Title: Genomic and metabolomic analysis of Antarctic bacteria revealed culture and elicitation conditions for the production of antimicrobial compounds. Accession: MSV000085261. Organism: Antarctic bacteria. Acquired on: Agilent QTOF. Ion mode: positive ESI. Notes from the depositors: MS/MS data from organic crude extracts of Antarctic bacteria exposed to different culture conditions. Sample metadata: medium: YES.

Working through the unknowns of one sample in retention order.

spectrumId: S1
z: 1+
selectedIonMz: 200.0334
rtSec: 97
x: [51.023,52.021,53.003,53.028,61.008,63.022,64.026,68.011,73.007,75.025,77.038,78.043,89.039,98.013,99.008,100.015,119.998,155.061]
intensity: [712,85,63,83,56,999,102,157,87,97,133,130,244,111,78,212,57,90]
Assigned ions: 63.022 C5H3+, 53.003 C3HO+. Best ion formula, uncertain: C11H6NO3+.

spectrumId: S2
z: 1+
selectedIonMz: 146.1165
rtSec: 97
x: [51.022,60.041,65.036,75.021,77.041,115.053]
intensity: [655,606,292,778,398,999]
Best ion formula, uncertain: C7H16NO2+. Some main peaks are unassigned, so the spectrum may be mixed.

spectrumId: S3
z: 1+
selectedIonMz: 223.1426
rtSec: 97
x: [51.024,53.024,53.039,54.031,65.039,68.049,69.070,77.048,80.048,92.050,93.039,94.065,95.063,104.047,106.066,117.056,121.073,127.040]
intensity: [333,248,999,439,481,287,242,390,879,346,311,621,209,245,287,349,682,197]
Best ion formula, uncertain: C12H19N2O2+. A better scan would help confirm this. Confidence 0.82.

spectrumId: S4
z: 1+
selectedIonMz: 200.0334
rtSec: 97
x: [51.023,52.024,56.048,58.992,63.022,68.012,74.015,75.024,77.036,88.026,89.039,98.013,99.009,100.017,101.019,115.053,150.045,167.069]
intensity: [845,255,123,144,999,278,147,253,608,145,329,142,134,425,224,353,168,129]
Main product ions: 68.012 C3H2NO+, 63.022 C5H3+. Ion C11H6NO3+, likely [M+H]+ of C11H5NO3; structure open.

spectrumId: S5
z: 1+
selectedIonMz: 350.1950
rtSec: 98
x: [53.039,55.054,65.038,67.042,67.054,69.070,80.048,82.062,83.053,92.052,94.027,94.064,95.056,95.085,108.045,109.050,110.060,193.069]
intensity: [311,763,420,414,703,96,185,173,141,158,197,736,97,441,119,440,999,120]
By mass alone: 95.085 C7H11+, 69.070 C5H9+, 55.054 C4H7+, 53.039 C4H5+. Formula: undetermined. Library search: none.

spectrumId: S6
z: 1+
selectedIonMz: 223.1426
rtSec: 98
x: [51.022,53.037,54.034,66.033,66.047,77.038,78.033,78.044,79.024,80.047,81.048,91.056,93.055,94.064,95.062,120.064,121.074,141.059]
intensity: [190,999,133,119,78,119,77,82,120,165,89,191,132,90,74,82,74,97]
Best ion formula, uncertain: C12H19N2O2+. A better scan would help confirm this. Some main peaks are unassigned, so the spectrum may be mixed.

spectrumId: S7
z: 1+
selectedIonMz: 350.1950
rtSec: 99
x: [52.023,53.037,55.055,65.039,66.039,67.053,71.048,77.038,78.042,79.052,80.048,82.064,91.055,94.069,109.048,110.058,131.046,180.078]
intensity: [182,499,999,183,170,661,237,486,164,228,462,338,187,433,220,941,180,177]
Assigned ions: 110.058 C6H8NO+, 80.048 C5H6N+, 77.038 C6H5+, 67.053 C5H7+, 55.055 C4H7+, 53.037 C4H5+. Best ion formula, uncertain: C19H28NO5+. Confidence 0.50.

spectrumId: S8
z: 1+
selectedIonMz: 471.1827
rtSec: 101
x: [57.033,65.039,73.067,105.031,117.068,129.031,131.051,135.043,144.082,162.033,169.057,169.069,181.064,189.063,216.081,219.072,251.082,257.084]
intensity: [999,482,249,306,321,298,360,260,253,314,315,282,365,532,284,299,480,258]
By mass alone: 65.039 C5H5+, 57.033 C3H5O+. Formula: undetermined. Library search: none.

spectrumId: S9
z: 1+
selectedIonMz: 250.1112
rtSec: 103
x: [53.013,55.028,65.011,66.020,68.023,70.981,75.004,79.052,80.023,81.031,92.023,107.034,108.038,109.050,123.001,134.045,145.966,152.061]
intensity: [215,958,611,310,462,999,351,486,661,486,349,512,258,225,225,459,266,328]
Formula candidates: C11H16N5S+ (77% of fragment height). Top candidate: [M+H]+ of C11H15N5S. Assuming C11H16N5S+: peaks explained: 80.023 C3H2N3+, 55.028 C2H3N2+. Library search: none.

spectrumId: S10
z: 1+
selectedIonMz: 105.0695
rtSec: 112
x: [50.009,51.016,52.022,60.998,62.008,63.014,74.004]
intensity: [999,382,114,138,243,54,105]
The ion is C8H9+. Some main peaks are unassigned, so the spectrum may be mixed.

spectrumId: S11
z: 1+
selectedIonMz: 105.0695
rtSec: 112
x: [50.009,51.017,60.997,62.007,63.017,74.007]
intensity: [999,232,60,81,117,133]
The ion is C8H9+. Some main peaks are unassigned, so the spectrum may be mixed.

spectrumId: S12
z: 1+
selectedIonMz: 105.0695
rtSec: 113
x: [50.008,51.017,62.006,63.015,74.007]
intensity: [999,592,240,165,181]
The ion is C8H9+. Some main peaks are unassigned, so the spectrum may be mixed.

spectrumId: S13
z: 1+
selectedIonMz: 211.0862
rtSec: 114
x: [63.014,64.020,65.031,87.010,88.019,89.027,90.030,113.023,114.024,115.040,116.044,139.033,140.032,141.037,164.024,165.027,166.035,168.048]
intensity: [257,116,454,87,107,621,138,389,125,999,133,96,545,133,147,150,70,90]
Best ion formula, uncertain: C13H11N2O+. A better scan would help confirm this. Some main peaks are unassigned, so the spectrum may be mixed.

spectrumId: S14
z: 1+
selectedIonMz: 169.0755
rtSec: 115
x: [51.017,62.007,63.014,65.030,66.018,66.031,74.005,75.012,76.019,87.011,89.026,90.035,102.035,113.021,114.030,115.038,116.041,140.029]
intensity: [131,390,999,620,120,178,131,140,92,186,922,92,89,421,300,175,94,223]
The ion is C11H9N2+. A better scan would help confirm this. Some main peaks are unassigned, so the spectrum may be mixed.

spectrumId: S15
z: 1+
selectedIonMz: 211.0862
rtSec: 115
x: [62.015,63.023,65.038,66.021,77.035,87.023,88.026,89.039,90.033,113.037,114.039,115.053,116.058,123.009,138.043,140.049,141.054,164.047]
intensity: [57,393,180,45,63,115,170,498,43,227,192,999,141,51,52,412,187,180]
Main product ions: 140.049 C10H6N+, 115.053 C9H7+, 89.039 C7H5+, 63.023 C5H3+. Ion C13H11N2O+, likely [M+H]+ of C13H10N2O; structure open. Confidence 0.87.

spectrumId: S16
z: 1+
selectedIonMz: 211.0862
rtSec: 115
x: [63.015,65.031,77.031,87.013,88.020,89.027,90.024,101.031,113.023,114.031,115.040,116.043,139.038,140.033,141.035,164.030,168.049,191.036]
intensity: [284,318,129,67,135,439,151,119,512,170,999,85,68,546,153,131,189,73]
Best ion formula, uncertain: C13H11N2O+. A better scan would help confirm this. Some main peaks are unassigned, so the spectrum may be mixed.

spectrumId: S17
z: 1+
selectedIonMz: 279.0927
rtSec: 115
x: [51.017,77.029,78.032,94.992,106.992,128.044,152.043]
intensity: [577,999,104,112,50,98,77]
Best ion formula, uncertain: C18H16OP+. A better scan would help confirm this. Some main peaks are unassigned, so the spectrum may be mixed.

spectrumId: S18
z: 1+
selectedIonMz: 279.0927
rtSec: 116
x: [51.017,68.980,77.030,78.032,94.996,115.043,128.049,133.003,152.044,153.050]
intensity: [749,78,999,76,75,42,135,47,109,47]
Best ion formula, uncertain: C18H16OP+. A better scan would help confirm this. Some main peaks are unassigned, so the spectrum may be mixed.

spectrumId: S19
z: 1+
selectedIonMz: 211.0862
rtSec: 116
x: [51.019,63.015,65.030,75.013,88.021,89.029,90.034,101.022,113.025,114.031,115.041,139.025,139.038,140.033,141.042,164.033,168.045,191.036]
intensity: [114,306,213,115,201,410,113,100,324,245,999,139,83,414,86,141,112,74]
Best ion formula, uncertain: C13H11N2O+. A better scan would help confirm this. Some main peaks are unassigned, so the spectrum may be mixed.

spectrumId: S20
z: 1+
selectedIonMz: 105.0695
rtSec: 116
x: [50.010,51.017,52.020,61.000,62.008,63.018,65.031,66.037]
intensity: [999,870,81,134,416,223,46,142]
The ion is C8H9+. Some main peaks are unassigned, so the spectrum may be mixed.

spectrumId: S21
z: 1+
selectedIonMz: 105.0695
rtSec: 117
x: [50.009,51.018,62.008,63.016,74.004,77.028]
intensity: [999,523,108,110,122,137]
The ion is C8H9+. Some main peaks are unassigned, so the spectrum may be mixed.

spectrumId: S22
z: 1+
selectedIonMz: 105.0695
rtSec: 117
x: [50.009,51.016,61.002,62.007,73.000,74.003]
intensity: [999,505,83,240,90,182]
The ion is C8H9+. Some main peaks are unassigned, so the spectrum may be mixed.

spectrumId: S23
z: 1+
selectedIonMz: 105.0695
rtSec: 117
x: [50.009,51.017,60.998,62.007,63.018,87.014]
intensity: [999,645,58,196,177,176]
The ion is C8H9+. Some main peaks are unassigned, so the spectrum may be mixed.

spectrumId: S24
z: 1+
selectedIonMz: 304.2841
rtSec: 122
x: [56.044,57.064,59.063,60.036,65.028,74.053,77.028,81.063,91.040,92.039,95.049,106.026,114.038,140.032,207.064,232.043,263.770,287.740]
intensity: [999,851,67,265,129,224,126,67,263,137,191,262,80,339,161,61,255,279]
Best ion formula, uncertain: C17H38NO3+. A better scan would help confirm this. Some main peaks are unassigned, so the spectrum may be mixed.

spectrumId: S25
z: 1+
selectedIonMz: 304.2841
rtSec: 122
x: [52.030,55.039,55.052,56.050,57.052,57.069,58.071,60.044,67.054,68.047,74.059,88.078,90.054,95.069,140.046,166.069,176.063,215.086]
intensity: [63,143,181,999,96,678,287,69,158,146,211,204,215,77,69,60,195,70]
Best ion formula, uncertain: C17H38NO3+. A better scan would help confirm this. Confidence 0.78.
